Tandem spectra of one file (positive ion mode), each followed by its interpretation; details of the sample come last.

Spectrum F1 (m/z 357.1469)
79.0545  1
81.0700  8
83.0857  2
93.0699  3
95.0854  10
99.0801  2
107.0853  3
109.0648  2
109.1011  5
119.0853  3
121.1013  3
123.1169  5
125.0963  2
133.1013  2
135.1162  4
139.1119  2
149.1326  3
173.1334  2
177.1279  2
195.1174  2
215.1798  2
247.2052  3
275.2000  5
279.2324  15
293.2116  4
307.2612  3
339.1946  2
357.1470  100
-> Low-mass fragments fit 149.1326 C11H17+, 139.1119 C9H15O+, 133.1013 C10H13+, 125.0963 C8H13O+, 123.1169 C9H15+, 121.1013 C9H13+, 119.0853 C9H11+, 109.1011 C8H13+, 109.0648 C7H9O+, 107.0853 C8H11+, 99.0801 C6H11O+, 95.0854 C7H11+, 93.0699 C7H9+, 83.0857 C6H11+, 81.0700 C6H9+, 79.0545 C6H7+. Eluted at 10.7 min.

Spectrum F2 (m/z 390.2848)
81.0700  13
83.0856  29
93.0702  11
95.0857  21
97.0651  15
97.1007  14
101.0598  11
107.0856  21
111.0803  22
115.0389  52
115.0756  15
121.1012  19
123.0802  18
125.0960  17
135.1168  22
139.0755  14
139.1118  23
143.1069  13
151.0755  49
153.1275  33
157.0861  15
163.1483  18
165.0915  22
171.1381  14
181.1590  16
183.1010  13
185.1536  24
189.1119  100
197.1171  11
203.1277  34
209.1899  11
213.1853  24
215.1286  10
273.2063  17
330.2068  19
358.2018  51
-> C20H40NO6+; most likely C20H36O6 as [M+NH4]+. No structure assigned. Eluted at 10.9 min.
Fragment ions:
273.2063 C15H29O4+
215.1286 C11H19O4+
213.1853 C13H25O2+
209.1899 C14H25O+
203.1277 C10H19O4+
197.1171 C11H17O3+
189.1119 C9H17O4+
185.1536 C11H21O2+
183.1010 C10H15O3+
181.1590 C12H21O+
171.1381 C10H19O2+
165.0915 C10H13O2+
163.1483 C12H19+
157.0861 C8H13O3+
153.1275 C10H17O+
151.0755 C9H11O2+
143.1069 C8H15O2+
139.1118 C9H15O+
139.0755 C8H11O2+
135.1168 C10H15+
125.0960 C8H13O+
123.0802 C8H11O+
121.1012 C9H13+
115.0756 C6H11O2+
115.0389 C5H7O3+
111.0803 C7H11O+
107.0856 C8H11+
101.0598 C5H9O2+
97.1007 C7H13+
97.0651 C6H9O+
95.0857 C7H11+
93.0702 C7H9+
83.0856 C6H11+
81.0700 C6H9+

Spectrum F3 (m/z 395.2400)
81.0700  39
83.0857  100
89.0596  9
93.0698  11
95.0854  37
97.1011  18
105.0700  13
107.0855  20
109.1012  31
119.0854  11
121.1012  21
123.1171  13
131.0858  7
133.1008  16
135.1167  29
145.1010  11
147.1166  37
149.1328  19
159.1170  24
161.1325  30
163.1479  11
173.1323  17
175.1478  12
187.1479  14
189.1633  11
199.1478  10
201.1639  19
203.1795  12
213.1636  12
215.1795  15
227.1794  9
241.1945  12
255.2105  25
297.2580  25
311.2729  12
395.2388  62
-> C20H36NaO6+; most likely C20H36O6 as [M+Na]+. No structure assigned. This scan alone may not settle the call. Eluted at 10.9 min.
Fragment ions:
395.2388 C20H36NaO6+ precursor
255.2105 C19H27+
241.1945 C18H25+
227.1794 C17H23+
215.1795 C16H23+
213.1636 C16H21+
203.1795 C15H23+
201.1639 C15H21+
199.1478 C15H19+
189.1633 C14H21+
187.1479 C14H19+
175.1478 C13H19+
173.1323 C13H17+
163.1479 C12H19+
161.1325 C12H17+
159.1170 C12H15+
149.1328 C11H17+
147.1166 C11H15+
145.1010 C11H13+
135.1167 C10H15+
133.1008 C10H13+
131.0858 C10H11+
123.1171 C9H15+
121.1012 C9H13+
119.0854 C9H11+
109.1012 C8H13+
107.0855 C8H11+
105.0700 C8H9+
97.1011 C7H13+
95.0854 C7H11+
93.0698 C7H9+
89.0596 C4H9O2+
83.0857 C6H11+
81.0700 C6H9+

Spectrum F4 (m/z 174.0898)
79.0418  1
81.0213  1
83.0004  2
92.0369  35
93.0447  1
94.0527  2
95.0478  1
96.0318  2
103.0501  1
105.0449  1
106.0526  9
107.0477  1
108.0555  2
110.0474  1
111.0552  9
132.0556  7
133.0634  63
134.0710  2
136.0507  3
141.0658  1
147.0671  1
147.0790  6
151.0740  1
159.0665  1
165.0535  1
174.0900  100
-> Low-mass fragments fit 132.0556 C7H6N3+. Eluted at 11.0 min.

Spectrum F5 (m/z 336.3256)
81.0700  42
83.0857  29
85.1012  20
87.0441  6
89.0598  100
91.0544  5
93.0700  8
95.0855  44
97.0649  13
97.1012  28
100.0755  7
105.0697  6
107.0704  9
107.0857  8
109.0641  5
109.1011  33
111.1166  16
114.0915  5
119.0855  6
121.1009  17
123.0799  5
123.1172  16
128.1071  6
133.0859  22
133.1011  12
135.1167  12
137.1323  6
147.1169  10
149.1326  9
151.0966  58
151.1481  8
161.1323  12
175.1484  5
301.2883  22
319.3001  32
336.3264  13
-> Best ion formula, uncertain: C22H42NO+. Eluted at 11.0 min.
Fragment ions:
336.3264 C22H42NO+ precursor
319.3001 C22H39O+
301.2883 C22H37+
175.1484 C13H19+
161.1323 C12H17+
151.1481 C11H19+
149.1326 C11H17+
147.1169 C11H15+
137.1323 C10H17+
135.1167 C10H15+
133.1011 C10H13+
128.1071 C7H14NO+
123.1172 C9H15+
123.0799 C8H11O+
121.1009 C9H13+
119.0855 C9H11+
114.0915 C6H12NO+
111.1166 C8H15+
109.1011 C8H13+
109.0641 C7H9O+
107.0857 C8H11+
105.0697 C8H9+
100.0755 C5H10NO+
97.1012 C7H13+
97.0649 C6H9O+
95.0855 C7H11+
93.0700 C7H9+
91.0544 C7H7+
85.1012 C6H13+
83.0857 C6H11+
81.0700 C6H9+

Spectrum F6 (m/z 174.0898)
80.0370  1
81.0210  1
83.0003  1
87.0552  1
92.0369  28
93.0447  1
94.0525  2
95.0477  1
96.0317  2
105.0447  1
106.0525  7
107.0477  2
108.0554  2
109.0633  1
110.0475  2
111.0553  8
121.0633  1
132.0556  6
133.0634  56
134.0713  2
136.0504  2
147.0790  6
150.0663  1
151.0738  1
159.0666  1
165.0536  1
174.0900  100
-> Neutral losses: HCN to 147.0790. Low-mass fragments fit 132.0556 C7H6N3+. Eluted at 11.1 min.

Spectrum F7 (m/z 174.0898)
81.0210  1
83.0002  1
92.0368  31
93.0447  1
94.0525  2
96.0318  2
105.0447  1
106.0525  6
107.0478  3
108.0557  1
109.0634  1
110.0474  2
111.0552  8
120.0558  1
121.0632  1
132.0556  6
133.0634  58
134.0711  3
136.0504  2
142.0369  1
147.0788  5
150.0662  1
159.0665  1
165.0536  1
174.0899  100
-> Low-mass fragments fit 134.0711 C7H8N3+, 132.0556 C7H6N3+. Eluted at 11.2 min.

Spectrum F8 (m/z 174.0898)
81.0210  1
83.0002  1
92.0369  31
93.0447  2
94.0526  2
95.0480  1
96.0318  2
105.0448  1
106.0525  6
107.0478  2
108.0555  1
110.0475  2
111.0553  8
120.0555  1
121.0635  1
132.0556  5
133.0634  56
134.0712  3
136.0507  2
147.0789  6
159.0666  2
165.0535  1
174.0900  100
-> Neutral losses: HCN to 147.0789. Low-mass fragments fit 134.0712 C7H8N3+, 132.0556 C7H6N3+. Eluted at 11.3 min.

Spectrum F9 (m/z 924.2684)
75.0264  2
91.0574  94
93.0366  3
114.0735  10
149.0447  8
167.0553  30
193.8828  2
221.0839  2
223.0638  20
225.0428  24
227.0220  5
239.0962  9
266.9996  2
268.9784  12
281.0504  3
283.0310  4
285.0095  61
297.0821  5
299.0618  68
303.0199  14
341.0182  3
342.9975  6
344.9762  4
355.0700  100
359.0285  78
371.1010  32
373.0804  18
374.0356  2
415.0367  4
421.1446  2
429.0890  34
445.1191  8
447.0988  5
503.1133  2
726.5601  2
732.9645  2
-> Reads as siloxane background ion. Eluted at 11.4 min.

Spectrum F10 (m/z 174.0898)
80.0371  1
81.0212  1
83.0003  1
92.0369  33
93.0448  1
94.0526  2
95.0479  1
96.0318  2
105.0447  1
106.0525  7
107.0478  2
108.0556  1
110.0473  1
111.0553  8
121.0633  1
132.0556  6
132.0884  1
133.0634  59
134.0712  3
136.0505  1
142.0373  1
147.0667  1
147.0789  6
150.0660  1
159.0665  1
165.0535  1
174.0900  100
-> Low-mass fragments fit 132.0556 C7H6N3+. Eluted at 11.4 min.

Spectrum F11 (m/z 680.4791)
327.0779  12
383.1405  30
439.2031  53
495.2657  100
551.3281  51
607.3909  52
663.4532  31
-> Likely Tris(2,4-di-tert-butylphenyl)phosphate, CC(C)(C)c1ccc(OP(=O)(Oc2ccc(C(C)(C)C)cc2C(C)(C)C)Oc2ccc(C(C)(C)C)cc2C(C)(C)C)c(C(C)(C)C)c1 (C42H63O4P, [M+NH4]+). Class: Organic phosphoric acids and derivatives. Eluted at 11.5 min.
Ranked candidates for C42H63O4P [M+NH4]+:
Tris(2,4-di-tert-butylphenyl)phosphate, CC(C)(C)c1ccc(OP(=O)(Oc2ccc(C(C)(C)C)cc2C(C)(C)C)Oc2ccc(C(C)(C)C)cc2C(C)(C)C)c(C(C)(C)C)c1: 84%
other: 16%
Fragment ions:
663.4532 C42H64O4P+
607.3909 C38H56O4P+
551.3281 C34H48O4P+
495.2657 C30H40O4P+
439.2031 C26H32O4P+
383.1405 C22H24O4P+
327.0779 C18H16O4P+

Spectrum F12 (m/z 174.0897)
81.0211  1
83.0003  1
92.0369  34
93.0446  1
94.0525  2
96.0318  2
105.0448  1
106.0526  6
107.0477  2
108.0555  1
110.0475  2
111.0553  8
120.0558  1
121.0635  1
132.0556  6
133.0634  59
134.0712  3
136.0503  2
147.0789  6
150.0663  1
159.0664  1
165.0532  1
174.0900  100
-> Low-mass fragments fit 134.0712 C7H8N3+, 132.0556 C7H6N3+. Eluted at 11.5 min.

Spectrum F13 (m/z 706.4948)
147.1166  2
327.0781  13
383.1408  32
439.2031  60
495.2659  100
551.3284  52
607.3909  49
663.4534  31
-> Tentative formulas, best first: C44H69NO4P+ (100% of fragment height). Eluted at 11.6 min.

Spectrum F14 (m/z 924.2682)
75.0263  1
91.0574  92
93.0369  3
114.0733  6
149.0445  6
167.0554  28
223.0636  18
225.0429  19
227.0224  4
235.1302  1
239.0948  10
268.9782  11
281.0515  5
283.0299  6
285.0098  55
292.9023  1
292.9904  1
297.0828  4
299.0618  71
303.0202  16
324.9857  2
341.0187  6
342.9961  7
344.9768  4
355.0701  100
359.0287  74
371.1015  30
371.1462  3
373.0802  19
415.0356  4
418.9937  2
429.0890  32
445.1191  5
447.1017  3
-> Reads as siloxane background ion. Eluted at 11.6 min.

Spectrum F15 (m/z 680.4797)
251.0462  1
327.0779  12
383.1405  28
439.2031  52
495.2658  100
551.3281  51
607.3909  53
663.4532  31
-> Likely Tris(2,4-di-tert-butylphenyl)phosphate, CC(C)(C)c1ccc(OP(=O)(Oc2ccc(C(C)(C)C)cc2C(C)(C)C)Oc2ccc(C(C)(C)C)cc2C(C)(C)C)c(C(C)(C)C)c1 (C42H63O4P, [M+NH4]+). Eluted at 11.6 min.
Ranked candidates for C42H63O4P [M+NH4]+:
Tris(2,4-di-tert-butylphenyl)phosphate, CC(C)(C)c1ccc(OP(=O)(Oc2ccc(C(C)(C)C)cc2C(C)(C)C)Oc2ccc(C(C)(C)C)cc2C(C)(C)C)c(C(C)(C)C)c1: 84%
other: 16%
Fragment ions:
663.4532 C42H64O4P+
607.3909 C38H56O4P+
551.3281 C34H48O4P+
495.2658 C30H40O4P+
439.2031 C26H32O4P+
383.1405 C22H24O4P+
327.0779 C18H16O4P+

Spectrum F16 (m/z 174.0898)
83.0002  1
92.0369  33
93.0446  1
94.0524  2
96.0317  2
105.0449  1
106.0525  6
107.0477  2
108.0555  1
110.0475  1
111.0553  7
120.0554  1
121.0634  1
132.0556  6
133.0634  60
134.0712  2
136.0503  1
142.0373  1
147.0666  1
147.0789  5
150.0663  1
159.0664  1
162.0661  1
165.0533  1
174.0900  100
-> Low-mass fragments fit 132.0556 C7H6N3+. Eluted at 11.6 min.

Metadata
Source given for the study: environmental samples
MS platform: Q Exactive
Study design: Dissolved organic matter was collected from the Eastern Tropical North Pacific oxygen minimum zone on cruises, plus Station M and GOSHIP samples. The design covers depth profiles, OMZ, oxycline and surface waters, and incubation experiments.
Extract: solid phase extraction (PPL), methanol
Material: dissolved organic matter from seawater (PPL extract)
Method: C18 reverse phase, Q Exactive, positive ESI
Data set: Lab ETNP 2017 and 2018
Keywords: DOM, marine metabolomes
